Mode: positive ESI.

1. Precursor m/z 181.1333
strong (>30%): 138.079 [C7H10N2O+•] 139.086 [C7H11N2O+]
medium (5-30%): 105.044 109.077 [C6H9N2+] 111.089 120.079 124.072 137.070 [C7H9N2O+] 140.088 163.120 181.134 [precursor]
weak (<5%): 94.069 95.060 [C5H7N2+] 105.075 107.058 115.053 121.071 123.086 134.097 [C9H12N+] 136.096 145.075 168.066
Tentative composition C10H17N2O+. The call may need more than this one scan. Elutes at 4.0 min.
Structure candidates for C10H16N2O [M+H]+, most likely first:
- 7% 5,6-dimethyl-3-(2-methylpropyl)-1H-pyrazin-2-one, Cc1nc(CC(C)C)c(=O)[nH]c1C
- 3% 1,6-dimethyl-3-(2-methylpropyl)pyrazin-2-one, Cc1cnc(CC(C)C)c(=O)n1C
- 90% something else

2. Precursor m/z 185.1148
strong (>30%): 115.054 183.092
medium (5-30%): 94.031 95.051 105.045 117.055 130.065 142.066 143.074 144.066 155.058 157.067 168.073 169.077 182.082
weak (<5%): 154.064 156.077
No confident formula. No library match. Elutes at 3.8 min.

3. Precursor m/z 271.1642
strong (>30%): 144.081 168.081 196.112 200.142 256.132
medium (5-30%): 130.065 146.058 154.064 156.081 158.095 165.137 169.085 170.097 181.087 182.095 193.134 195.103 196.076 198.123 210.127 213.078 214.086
No confident formula. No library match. Elutes at 3.9 min.

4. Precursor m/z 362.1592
strong (>30%): 236.128 [C13H18NO3+]
medium (5-30%): 114.065 134.060 [C8H8NO+] 176.068 192.105 199.086 201.099 204.072 218.116 221.099 222.107 236.095 237.131 242.086 303.139 360.134 360.188 362.164 [precursor]
weak (<5%): 111.048 205.048 360.097 360.235
Tentative composition C19H24NO6+. Elutes at 4.0 min.

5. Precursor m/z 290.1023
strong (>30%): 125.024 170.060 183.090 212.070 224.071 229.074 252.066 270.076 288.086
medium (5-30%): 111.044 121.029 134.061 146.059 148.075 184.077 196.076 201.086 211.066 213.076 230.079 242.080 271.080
Ion C15H16NO5+, likely [M+H]+ of C15H15NO5; structure open. Elutes at 3.8 min.

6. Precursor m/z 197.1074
strong (>30%): 197.107 [precursor]
medium (5-30%): 128.062 [C10H8+•] 129.070 [C10H9+] 154.064 [C11H8N+] 156.080 [C11H10N+] 182.084 [C12H10N2+•]
weak (<5%): 122.059 123.090 126.056 130.073 139.123 152.090 154.033 155.068 157.086 169.076 [C11H9N2+] 170.098 172.074 181.076 [C12H9N2+] 183.094 195.092 195.187
Tentative composition C13H13N2+. The call may need more than this one scan. Elutes at 3.8 min.

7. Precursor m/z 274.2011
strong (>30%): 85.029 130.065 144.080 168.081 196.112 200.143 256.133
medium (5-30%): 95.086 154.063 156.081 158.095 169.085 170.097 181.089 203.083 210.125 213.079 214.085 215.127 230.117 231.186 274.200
Tentative composition C14H28NO4+. Much of the strong signal is not assigned to this ion. Elutes at 4.0 min.

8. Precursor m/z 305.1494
strong (>30%): 173.071 [C10H9N2O+] 190.073 [C10H10N2O2+•] 191.081 [C10H11N2O2+] 305.149 [precursor]
medium (5-30%): 107.048 133.076 [C8H9N2+] 145.073 161.068 172.074 174.079 192.085 193.096 197.091 200.072 215.118 [C13H15N2O+] 303.136 303.166
weak (<5%): 127.039 [C6H7O3+] 149.108 [C9H13N2+] 175.083 233.128 [C13H17N2O2+] 257.129 [C15H17N2O2+]
Ion C16H21N2O4+, likely [M+H]+ of C16H20N2O4; structure open. Elutes at 3.9 min.

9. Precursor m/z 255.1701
strong (>30%): 134.084 [C8H10N2+•] 165.139 [C10H17N2+] 177.138 [C11H17N2+] 191.154 [C12H19N2+] 219.149 [C13H19N2O+]
medium (5-30%): 107.059 108.069 [C6H8N2+•] 109.076 [C6H9N2+] 121.076 [C7H9N2+] 133.078 135.092 [C8H11N2+] 145.077 162.080 163.085 189.138 [C12H17N2+] 192.158 193.134 [C11H17N2O+] 199.108 [C9H15N2O3+] 207.149 [C12H19N2O+] 220.154 237.160 [C13H21N2O2+] 255.171 [precursor]
Ion C13H23N2O3+, likely [M+H]+ of C13H22N2O3; structure open. Elutes at 4.1 min.

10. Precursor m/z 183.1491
strong (>30%): 72.082 [C4H10N+] 137.071
medium (5-30%): 73.085 124.075 [C7H10NO+] 138.079 151.085 152.094 153.099 166.087 167.093 181.135
weak (<5%): 91.054 94.065 95.064 97.077 109.077 110.084 112.074 125.074 126.082 136.075 139.100
Tentative composition C10H19N2O+. The call may need more than this one scan. Elutes at 4.1 min.

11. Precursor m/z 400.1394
strong (>30%): 256.097 [C15H14NO3+] 274.107 [C15H16NO4+]
medium (5-30%): 119.047 127.037 134.060 [C8H8NO+] 194.112 198.112 [C10H16NO3+] 213.070 [C17H9+] 240.104 257.098 282.111 [C14H18O6+•] 283.121 [C17H17NO3+•] 284.125 294.112 [C18H16NO3+] 300.123 [C17H18NO4+] 311.114 [C15H19O7+] 312.123 [C18H18NO4+] 339.109 [C19H17NO5+•] 354.137 382.128 [C21H20NO6+] 398.209 400.144 [precursor]
Tentative composition C21H22NO7+. Elutes at 3.8 min.

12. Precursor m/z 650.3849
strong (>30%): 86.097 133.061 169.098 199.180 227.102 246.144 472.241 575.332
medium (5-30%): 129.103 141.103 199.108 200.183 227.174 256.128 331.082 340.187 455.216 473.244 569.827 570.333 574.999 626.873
Fragments with one fitting formula: 169.098 C8H13N2O2+, 129.103 C6H13N2O+, 86.097 C5H12N+. Often a marker: 86.097 (leucine or isoleucine immonium); isomers are possible. No confident formula. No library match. Elutes at 4.1 min.

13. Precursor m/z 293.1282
strong (>30%): 111.044 [C6H7O2+] 183.091 [C12H11N2+]
medium (5-30%): 83.050 [C5H7O+] 184.094
weak (<5%): 112.048
Tentative composition C18H17N2O2+. Elutes at 3.8 min.

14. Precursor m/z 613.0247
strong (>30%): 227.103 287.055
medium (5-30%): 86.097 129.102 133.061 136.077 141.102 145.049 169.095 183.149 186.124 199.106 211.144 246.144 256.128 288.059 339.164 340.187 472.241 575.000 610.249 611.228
Fragments with one fitting formula: 141.102 C7H13N2O+, 129.102 C6H13N2O+. No confident formula. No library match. Elutes at 4.0 min.

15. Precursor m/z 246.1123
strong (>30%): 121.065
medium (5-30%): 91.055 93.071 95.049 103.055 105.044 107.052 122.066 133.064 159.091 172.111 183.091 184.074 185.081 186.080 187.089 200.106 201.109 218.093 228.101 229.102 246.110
Neutral losses: H2O to 228.101, CH2O2 to 200.106. Ranked ion formulas (unconfirmed): C14H16NO3+ (45% of fragment height). The first would be C14H15NO3 as [M+H]+. Under C14H16NO3+: fragments: 228.101 C14H14NO2+, 200.106 C13H14NO+, 133.064 C9H9O+, 121.065 C8H9O+, 103.055 C8H7+, 95.049 C6H7O+, 93.071 C7H9+, 91.055 C7H7+. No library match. Elutes at 4.1 min.

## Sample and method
Source given for the study: food metagenome
Mass spectrometer: maXis
Method: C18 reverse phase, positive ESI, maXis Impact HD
Extract: ethanol-water
Material: food
Title: GFOP - Food - Plate1-26;28
Tags: Food, Global FoodOmics, GFOP, Beverage
MassIVE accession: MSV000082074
